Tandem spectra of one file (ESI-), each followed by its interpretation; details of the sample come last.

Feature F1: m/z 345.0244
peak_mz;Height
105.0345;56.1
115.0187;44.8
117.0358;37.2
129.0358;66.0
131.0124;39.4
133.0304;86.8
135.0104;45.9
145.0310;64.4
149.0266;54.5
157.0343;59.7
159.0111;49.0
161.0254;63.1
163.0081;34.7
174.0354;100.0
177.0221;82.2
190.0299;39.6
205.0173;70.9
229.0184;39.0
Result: No annotation.

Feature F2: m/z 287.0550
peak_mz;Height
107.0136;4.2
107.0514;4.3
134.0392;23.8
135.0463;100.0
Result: Best ion formula, uncertain: C15H11O6-.

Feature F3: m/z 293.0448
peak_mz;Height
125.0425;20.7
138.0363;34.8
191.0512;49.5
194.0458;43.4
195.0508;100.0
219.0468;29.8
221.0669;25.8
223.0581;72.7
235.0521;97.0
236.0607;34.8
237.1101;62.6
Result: Formula candidates: C9H13N2O7S- 0.47.
